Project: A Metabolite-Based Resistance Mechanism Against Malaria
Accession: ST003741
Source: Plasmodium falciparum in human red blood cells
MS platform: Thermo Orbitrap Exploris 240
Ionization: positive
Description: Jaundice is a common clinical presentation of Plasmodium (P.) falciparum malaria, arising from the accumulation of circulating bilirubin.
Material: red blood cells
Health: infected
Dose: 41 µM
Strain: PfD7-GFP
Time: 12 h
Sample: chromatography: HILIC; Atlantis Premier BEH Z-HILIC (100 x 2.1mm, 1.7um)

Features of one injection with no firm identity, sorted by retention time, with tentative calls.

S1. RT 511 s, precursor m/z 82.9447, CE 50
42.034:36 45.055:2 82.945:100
Best ion formula, uncertain: CHCl2+. May be an in-source fragment.

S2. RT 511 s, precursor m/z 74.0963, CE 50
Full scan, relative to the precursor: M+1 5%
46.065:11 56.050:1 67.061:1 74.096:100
Ion formula C4H12N+; adduct and structure open. Class: Organonitrogen compounds. May be an in-source fragment.
Annotated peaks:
46.065: C2H8N+ (loss of C2H4)
74.096: C4H12N+ (precursor)

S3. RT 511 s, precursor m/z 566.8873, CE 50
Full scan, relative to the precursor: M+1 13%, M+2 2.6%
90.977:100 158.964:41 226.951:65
Reads as inorganic or metal-containing ion.

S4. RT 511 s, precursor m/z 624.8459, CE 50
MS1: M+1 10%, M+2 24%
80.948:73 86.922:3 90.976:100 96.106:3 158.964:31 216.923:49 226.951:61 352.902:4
Reads as inorganic or metal-containing ion.

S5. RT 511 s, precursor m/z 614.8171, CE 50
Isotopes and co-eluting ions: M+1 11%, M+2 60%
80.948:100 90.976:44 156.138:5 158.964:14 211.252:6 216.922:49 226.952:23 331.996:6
Reads as inorganic or metal-containing ion.

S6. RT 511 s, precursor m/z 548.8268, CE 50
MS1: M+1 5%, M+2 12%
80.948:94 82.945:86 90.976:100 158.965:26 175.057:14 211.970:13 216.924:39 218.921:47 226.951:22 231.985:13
Reads as inorganic or metal-containing ion.

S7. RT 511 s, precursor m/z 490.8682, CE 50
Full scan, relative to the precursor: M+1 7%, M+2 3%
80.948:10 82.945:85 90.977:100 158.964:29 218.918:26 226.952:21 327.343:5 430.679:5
Reads as inorganic or metal-containing ion.

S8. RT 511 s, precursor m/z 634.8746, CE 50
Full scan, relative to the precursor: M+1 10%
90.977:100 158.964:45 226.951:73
Reads as inorganic or metal-containing ion.

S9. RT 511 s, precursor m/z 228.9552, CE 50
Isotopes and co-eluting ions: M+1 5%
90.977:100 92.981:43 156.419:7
Reads as inorganic or metal-containing ion. This scan alone may not settle the call.

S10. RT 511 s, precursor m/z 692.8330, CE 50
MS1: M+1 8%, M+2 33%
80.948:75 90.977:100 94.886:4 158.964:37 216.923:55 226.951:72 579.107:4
Reads as inorganic or metal-containing ion.

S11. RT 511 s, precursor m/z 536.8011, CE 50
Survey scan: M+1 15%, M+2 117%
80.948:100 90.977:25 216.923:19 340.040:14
Reads as inorganic or metal-containing ion.

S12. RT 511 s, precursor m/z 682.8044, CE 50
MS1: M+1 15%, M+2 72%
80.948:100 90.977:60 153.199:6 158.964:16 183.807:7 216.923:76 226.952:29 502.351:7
Reads as inorganic or metal-containing ion.

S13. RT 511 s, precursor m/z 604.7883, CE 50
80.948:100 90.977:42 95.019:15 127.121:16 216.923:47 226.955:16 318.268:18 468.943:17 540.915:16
Reads as inorganic or metal-containing ion.

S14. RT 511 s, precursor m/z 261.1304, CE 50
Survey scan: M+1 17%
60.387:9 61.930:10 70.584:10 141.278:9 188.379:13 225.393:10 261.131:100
Ion formula C10H22NaO6+; adduct and structure open. This ion alone may not settle the call.

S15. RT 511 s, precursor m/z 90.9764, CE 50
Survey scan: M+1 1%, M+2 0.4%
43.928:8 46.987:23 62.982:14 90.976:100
Reads as inorganic or metal-containing ion. This scan alone may not settle the call.

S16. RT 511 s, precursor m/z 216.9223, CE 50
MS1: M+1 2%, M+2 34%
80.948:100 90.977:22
Likely salt cluster ion: C2O2ClF3Na3+.

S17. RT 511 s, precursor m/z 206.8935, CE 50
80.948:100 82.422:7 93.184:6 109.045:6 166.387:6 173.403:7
Likely salt cluster ion: CHO2Cl2Na4+. This scan alone may not settle the call.

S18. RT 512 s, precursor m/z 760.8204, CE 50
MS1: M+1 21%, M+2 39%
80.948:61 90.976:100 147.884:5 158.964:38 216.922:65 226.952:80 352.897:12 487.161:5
Likely salt cluster ion: C10H10O20ClNa12+.

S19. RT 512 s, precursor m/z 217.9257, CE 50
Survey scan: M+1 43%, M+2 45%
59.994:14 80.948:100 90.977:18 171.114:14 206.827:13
Reads as inorganic or metal-containing ion.

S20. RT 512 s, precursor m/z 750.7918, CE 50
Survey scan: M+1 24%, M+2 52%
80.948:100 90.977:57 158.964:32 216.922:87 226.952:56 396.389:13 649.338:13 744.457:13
Likely salt cluster ion: C9H9O18Cl2Na12+.

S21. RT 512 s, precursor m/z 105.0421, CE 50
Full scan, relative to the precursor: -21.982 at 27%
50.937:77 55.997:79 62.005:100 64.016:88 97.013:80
Ion formula C4H6N2Na+; adduct and structure open. This ion alone may not settle the call. Some main peaks are unassigned, so the spectrum may be mixed.

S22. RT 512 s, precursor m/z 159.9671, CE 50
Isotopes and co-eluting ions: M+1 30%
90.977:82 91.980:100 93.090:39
Reads as inorganic or metal-containing ion. This scan alone may not settle the call.

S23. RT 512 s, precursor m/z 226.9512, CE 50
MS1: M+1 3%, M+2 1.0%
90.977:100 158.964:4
Likely salt cluster ion: C3H3O6Na4+.

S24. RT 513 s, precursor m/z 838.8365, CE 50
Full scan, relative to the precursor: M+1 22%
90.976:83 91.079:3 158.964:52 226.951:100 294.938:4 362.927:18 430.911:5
Likely salt cluster ion: C12H12O24Na13+. This scan alone may not settle the call.

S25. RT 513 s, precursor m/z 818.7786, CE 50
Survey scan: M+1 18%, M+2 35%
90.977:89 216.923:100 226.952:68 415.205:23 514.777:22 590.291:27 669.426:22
Likely salt cluster ion: C10H10O20Cl2Na13+.
